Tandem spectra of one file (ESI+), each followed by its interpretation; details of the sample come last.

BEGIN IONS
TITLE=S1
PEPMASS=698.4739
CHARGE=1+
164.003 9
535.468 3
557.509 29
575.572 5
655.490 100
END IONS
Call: Ion formula C36H70NNaO8P+; adduct and structure open. This scan alone may not settle the call. Much of the strong signal is not assigned to this ion. It comes off at 18.1 min.

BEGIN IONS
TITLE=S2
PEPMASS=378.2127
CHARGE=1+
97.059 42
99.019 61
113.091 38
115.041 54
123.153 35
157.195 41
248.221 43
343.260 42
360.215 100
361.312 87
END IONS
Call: Small ions: 157.195 C11H25+, 99.019 C3H3N2O2+. It comes off at 18.2 min.

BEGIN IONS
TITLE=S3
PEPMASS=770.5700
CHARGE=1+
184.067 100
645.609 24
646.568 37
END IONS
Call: Best ion formula, uncertain: C43H81NO8P+. Much of the strong signal is not assigned to this ion. It comes off at 18.2 min.

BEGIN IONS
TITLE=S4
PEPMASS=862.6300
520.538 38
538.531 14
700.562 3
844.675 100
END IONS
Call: Best ion formula, uncertain: C46H88NO13+. This scan alone may not settle the call. Much of the strong signal is not assigned to this ion. It comes off at 18.4 min.

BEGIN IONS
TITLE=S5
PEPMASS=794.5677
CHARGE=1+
184.112 100 C13H14N+
185.085 5
611.640 2
733.704 2
734.631 20
735.609 9
END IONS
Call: Best ion formula, uncertain: C45H81NO8P+. It comes off at 18.6 min.

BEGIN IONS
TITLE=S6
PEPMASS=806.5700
146.982 52 C2H5NaO4P+
184.074 8
465.239 3
601.520 28
623.503 100
624.506 4
747.495 57 C41H73NaO8P+
748.502 3
806.570 34 C44H82NNaO8P+ precursor
END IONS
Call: Best ion formula, uncertain: C44H82NNaO8P+. Class: Glycerophospholipids. It comes off at 19.2 min.

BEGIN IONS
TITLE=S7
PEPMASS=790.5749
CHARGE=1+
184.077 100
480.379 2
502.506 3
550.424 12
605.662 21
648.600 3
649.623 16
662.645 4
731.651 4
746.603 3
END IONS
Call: Best ion formula, uncertain: C46H81NO7P+. This scan alone may not settle the call. It comes off at 19.4 min.

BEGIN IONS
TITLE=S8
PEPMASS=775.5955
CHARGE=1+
146.982 100
184.074 6 C5H15NO4P+
272.297 3
474.298 7 C24H45NO6P+
570.548 54 C35H72NO4+
571.551 4
592.530 74 C37H70NO4+
593.535 6
716.523 22 C39H75NO8P+
775.597 8 C42H84N2O8P+ precursor
END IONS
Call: Best ion formula, uncertain: C42H84N2O8P+. This scan alone may not settle the call. It comes off at 19.4 min.

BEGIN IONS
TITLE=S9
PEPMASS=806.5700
146.982 40 C2H5NaO4P+
184.074 3
491.254 3
601.520 24
623.502 100
747.494 55 C41H73NaO8P+
806.568 32 C44H82NNaO8P+ precursor
END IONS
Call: Likely the lipid PC 36:3 (C44H82NO8P, [M+Na]+). It comes off at 19.6 min.

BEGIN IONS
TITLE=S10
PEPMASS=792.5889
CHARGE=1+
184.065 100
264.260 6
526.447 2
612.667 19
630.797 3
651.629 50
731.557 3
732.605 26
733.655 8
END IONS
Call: Best ion formula, uncertain: C46H83NO7P+. Class: Glycerophospholipids. This scan alone may not settle the call. It comes off at 19.7 min.

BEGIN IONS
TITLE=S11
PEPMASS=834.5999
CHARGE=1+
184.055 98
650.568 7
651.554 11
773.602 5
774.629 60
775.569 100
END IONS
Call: Best ion formula, uncertain: C48H85NO8P+. This scan alone may not settle the call. It comes off at 19.8 min.

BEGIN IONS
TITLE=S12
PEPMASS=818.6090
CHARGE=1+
184.056 31
635.590 12
759.534 100 C45H76O7P+
END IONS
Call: Best ion formula, uncertain: C48H85NO7P+. This scan alone may not settle the call. It comes off at 19.8 min.

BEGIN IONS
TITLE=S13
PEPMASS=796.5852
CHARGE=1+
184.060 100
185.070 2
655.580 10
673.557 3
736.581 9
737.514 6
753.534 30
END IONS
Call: Best ion formula, uncertain: C45H83NO8P+. This scan alone may not settle the call. It comes off at 19.9 min.

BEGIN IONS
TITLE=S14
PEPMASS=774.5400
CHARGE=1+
184.118 10
385.311 27 C26H41O2+
390.330 100
633.634 3
756.628 16
END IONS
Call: Best ion formula, uncertain: C45H77NO7P+. It comes off at 19.9 min.

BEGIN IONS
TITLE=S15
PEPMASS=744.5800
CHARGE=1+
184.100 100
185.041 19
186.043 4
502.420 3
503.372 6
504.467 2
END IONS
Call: Best ion formula, uncertain: C42H81NO7P+. What was isolated is the M+2 isotope of that ion. It comes off at 20.0 min.

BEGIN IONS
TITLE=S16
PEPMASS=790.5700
146.982 12 C2H5NaO4P+
585.525 15
607.507 35
731.499 100 C41H73NaO7P+
790.573 18 C44H82NNaO7P+ precursor
END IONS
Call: Likely formula C44H82NO7P ([M+Na]+, ion C44H82NNaO7P+). Class: Glycerophospholipids. It comes off at 20.0 min.

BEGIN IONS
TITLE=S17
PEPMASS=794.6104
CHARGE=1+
184.087 87
611.569 15
734.774 7
735.590 100 C44H82NO5P+•
END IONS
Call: Likely formula C46H84NO7P ([M+H]+, ion C46H85NO7P+). Class: Glycerophospholipids. This scan alone may not settle the call. It comes off at 20.1 min.

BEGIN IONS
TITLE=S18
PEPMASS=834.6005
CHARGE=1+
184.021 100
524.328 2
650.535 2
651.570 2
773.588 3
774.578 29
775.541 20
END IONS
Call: Best ion formula, uncertain: C48H85NO8P+. This scan alone may not settle the call. It comes off at 20.2 min.

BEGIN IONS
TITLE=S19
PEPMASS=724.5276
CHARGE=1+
361.335 27 C24H43NO+•
364.248 100 C21H34NO4+
364.921 2
583.496 2
706.566 16
END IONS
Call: Best ion formula, uncertain: C41H75NO7P+. Class: Glycerophospholipids. This scan alone may not settle the call. It comes off at 20.2 min.

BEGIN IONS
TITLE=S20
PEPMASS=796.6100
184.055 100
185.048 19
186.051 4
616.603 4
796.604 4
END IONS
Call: Best ion formula, uncertain: C46H85NO7P+. What was isolated is the M+2 isotope of that ion. It comes off at 20.3 min.

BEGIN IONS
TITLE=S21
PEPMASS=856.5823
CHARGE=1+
146.982 37 C2H5NaO4P+
469.270 2
513.238 4 C27H39NaO6P+
651.536 19
673.517 100
797.511 12 C45H75NaO8P+
END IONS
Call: Tentatively the lipid PC 40:6 (C48H84NO8P, [M+Na]+). It comes off at 20.3 min.

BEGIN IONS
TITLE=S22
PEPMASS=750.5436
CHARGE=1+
361.290 21 C27H37+
364.261 13 C18H39NO4P+
387.324 6
390.289 100
609.565 3
732.592 17
END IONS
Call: Best ion formula, uncertain: C43H77NO7P+. It comes off at 20.5 min.

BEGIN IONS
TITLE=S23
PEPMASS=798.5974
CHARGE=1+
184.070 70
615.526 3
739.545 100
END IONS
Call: Best ion formula, uncertain: C45H85NO8P+. This scan alone may not settle the call. It comes off at 20.5 min.

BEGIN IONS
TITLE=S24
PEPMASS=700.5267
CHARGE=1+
337.283 25
364.248 100 C21H34NO4+
364.854 3
682.551 15
END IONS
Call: Likely the lipid PE 34:1 (C39H76NO8P, [M+H-H2O]+). This scan alone may not settle the call. It comes off at 20.6 min.

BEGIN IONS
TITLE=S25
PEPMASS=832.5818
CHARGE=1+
146.982 38 C2H5NaO4P+
341.306 7 C21H41O3+
489.238 5 C25H39NaO6P+
627.536 15
649.517 100
773.510 17 C43H75NaO8P+
832.583 5 C46H84NNaO8P+ precursor
END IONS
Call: Tentatively the lipid PC 38:4 (C46H84NO8P, [M+Na]+). It comes off at 20.7 min.

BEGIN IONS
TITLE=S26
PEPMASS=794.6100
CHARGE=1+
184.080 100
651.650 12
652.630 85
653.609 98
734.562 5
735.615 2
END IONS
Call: Best ion formula, uncertain: C46H85NO7P+. This scan alone may not settle the call. It comes off at 20.8 min.

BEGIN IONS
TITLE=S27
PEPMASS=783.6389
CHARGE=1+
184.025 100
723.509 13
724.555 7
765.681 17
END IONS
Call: Best ion formula, uncertain: C45H88N2O6P+. This scan alone may not settle the call. It comes off at 20.8 min.

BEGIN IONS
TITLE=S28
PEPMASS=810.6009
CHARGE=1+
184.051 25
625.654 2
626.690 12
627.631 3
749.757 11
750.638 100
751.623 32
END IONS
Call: Best ion formula, uncertain: C46H85NO8P+. Much of the strong signal is not assigned to this ion. It comes off at 21.0 min.

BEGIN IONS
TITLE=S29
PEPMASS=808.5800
146.982 53 C2H5NaO4P+
184.074 15
465.238 3
603.535 29
625.517 100
749.510 65 C41H75NaO8P+
808.585 41 C44H84NNaO8P+ precursor
END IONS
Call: Best ion formula, uncertain: C44H84NNaO8P+. Class: Glycerophospholipids. It comes off at 21.1 min.

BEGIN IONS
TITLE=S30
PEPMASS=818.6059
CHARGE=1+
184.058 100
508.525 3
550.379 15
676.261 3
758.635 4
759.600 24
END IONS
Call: Best ion formula, uncertain: C48H85NO7P+. This scan alone may not settle the call. It comes off at 21.2 min.

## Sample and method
Species: Homo sapiens
MS platform: LTQ Velos ETD
Study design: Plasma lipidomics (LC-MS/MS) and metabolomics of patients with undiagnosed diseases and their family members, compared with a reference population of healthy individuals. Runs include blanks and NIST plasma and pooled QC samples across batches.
This injection: clinical group: undiagnosed disease network participant (proband or relative); method: LC-MS/MS lipidomics, positive mode; material: blood plasma
Dataset: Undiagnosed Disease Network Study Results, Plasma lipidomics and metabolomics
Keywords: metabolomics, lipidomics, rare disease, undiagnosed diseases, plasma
